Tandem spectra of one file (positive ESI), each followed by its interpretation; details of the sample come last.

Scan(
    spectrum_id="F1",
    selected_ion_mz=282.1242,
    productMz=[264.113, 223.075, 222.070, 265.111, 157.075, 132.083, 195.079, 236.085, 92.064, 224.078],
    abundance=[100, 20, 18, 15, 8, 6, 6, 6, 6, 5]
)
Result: Neutral losses: H2O to 264.113. Small ions: 157.075 C10H9N2+. Tentative formulas, best first: C16H16N3O2+ (41% of fragment height). tR 3.0 min.

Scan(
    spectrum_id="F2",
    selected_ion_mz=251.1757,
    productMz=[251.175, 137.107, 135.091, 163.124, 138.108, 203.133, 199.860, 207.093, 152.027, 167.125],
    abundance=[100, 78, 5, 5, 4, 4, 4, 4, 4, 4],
    annotation=["C14H23N2O2+ (precursor)", "C8H13N2+", "C8H11N2+", "", "", "", "", "", "", ""]
)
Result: Best ion formula, uncertain: C14H23N2O2+. This scan alone may not settle the call. (p = 0.87). tR 2.9 min.

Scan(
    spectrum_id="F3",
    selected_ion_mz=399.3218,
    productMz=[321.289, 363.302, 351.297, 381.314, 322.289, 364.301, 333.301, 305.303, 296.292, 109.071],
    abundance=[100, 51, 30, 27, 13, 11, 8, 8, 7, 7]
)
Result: Likely formula C22H42N2O4 ([M+H]+, ion C22H43N2O4+). tR 5.8 min.

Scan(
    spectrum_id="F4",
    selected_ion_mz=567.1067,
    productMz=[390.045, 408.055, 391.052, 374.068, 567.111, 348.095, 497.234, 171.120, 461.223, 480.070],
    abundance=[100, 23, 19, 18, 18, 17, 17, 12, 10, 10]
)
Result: Tentative formulas, best first: C27H23N2O10S+ (60% of fragment height). tR 4.1 min.

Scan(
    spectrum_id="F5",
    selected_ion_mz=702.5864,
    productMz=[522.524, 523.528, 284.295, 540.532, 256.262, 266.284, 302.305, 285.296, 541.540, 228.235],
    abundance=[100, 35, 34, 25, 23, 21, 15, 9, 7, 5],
    annotation=["C34H68NO2+", "", "C18H38NO+", "C34H70NO3+", "", "C18H36N+", "C18H40NO2+", "", "", ""]
)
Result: A weak lead: HexCer 34:0;O2, C40H79NO8, [M+H]+. (p = 0.62). tR 9.8 min.

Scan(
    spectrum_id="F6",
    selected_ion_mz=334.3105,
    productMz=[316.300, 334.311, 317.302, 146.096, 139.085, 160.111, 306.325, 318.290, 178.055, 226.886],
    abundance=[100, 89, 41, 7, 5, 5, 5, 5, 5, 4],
    annotation=["C22H38N+", "C22H40NO+ (precursor)", "", "C10H12N+", "", "C11H14N+", "", "", "", ""]
)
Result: Best ion formula, uncertain: C22H40NO+. (p = 0.79). tR 8.7 min.

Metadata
Organism: Mus musculus
Mass spectrometer: impact
Study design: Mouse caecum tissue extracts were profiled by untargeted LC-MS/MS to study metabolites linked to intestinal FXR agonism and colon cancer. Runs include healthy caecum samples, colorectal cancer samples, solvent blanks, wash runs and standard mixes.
Run details: material: caecum tissue; method: C18 RP-UHPLC, Bruker Maxis Impact, positive ESI; extract: methanol-water (1:1); health: healthy
Dataset: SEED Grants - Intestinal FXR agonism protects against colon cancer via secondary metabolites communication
